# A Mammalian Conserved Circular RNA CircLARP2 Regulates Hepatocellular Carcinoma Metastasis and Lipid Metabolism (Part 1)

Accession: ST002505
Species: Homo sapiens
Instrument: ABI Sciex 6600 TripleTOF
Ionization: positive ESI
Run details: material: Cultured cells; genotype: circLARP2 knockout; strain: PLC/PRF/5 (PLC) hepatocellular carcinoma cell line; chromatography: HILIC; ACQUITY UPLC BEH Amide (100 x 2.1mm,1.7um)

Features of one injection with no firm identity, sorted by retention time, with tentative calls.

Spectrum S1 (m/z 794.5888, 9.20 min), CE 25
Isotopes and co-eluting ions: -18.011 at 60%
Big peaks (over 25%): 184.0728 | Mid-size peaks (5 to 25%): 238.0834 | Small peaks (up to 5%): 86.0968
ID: Ion C42H85NO10P+, likely [M+H]+ of C42H84NO10P; structure open. Class: Glycerophospholipids.
Annotated peaks: 238.0834: C8H17NO5P+; 184.0728: C5H15NO4P+

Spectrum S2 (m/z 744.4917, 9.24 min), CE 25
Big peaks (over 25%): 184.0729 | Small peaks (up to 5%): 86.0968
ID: Ion formula probably C41H72NNaO7P+. This ion alone may not settle the call. The spectrum may be mixed.

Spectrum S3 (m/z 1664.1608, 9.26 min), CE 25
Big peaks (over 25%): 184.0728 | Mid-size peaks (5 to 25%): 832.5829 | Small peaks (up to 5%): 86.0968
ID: [2M+H]+ of PC 40:7, C48H82NO8P. This ion alone may not settle the call.
Annotated peaks: 184.0728: C5H15NO4P+; 86.0968: C5H12N+

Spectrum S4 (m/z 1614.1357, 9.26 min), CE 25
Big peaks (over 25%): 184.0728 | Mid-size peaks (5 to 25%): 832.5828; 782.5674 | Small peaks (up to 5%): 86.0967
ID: Ion formula probably C90H164N2NaO16P2+.
Annotated peaks: 86.0967: C5H12N+

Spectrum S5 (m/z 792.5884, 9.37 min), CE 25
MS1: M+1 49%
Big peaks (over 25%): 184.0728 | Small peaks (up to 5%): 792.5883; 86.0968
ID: Likely the lipid PC O-38:6 (C46H82NO7P, [M+H]+).
Annotated peaks: 792.5883: C46H83NO7P+ precursor; 184.0728: C5H15NO4P+

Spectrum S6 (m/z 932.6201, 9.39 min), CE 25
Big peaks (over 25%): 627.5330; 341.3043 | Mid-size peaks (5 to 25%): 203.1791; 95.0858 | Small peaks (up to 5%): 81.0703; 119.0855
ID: Ion formula probably C49H91NO13P+. This spectrum alone may not be enough to confirm it.
Annotated peaks: 627.5330: C41H71O4+; 341.3043: C21H41O3+; 203.1791: C15H23+; 95.0858: C7H11+

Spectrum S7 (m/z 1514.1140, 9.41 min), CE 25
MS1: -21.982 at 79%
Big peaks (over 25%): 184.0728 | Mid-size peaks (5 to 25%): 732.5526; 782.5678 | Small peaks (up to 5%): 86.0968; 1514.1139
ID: A weak lead: PC 33:1, C41H80NO8P, [2M+Na]+. This ion alone may not settle the call.

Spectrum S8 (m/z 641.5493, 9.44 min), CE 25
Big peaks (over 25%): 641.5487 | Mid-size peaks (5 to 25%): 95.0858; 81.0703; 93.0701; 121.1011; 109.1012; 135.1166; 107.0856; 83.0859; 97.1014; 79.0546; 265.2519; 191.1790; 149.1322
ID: Ion formula probably C42H73O4+.
Annotated peaks: 641.5487: C42H73O4+ precursor; 265.2519: C18H33O+; 191.1790: C14H23+; 149.1322: C11H17+; 135.1166: C10H15+; 121.1011: C9H13+; 109.1012: C8H13+; 107.0856: C8H11+; 97.1014: C7H13+; 95.0858: C7H11+; 93.0701: C7H9+; 83.0859: C6H11+; 81.0703: C6H9+; 79.0546: C6H7+

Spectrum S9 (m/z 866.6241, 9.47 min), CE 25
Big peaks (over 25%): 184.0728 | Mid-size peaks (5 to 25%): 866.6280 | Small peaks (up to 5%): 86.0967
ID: Ion formula probably C49H89NO9P+.
Annotated peaks: 866.6280: C49H89NO9P+ precursor; 184.0728: C5H15NO4P+

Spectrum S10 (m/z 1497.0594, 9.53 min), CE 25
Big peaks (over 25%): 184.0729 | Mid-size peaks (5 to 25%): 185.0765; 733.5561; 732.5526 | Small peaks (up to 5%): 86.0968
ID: Likely the lipid PE 36:4 (C41H74NO8P, [2M+NH4]+). This ion alone may not settle the call.
Annotated peaks: 184.0729: C5H15NO4P+; 86.0968: C5H12N+

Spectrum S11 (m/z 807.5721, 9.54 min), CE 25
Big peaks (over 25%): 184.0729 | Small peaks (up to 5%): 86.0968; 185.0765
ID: Likely the lipid PC 38:6 (C46H80NO8P, [M+H]+). The selected precursor is its M+1 isotope peak.

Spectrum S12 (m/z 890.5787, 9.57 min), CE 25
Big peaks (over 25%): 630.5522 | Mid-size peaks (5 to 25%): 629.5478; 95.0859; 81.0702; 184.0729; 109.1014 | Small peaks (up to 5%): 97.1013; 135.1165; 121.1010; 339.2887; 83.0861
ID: Likely the lipid PI 38:3 (C47H85O13P, [M+H]+). The selected precursor is its M+1 isotope peak.

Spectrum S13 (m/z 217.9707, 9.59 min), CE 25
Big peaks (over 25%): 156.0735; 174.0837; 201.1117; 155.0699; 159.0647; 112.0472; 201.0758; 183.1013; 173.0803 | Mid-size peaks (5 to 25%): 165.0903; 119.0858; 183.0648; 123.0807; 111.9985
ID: Unassigned. The spectrum may be mixed.

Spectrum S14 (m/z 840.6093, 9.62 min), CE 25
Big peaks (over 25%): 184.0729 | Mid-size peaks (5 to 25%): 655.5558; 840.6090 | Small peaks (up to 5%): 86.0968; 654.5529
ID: Ion formula probably C47H87NO9P+.
Annotated peaks: 840.6090: C47H87NO9P+ precursor; 655.5558: C42H73NO4+•; 184.0729: C5H15NO4P+

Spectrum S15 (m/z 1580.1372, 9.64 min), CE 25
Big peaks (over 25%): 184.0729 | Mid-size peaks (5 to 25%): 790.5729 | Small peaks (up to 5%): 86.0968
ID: Likely the lipid PC O-38:7 (C46H80NO7P, [2M+H]+). This ion alone may not settle the call.
Annotated peaks: 184.0729: C5H15NO4P+; 86.0968: C5H12N+
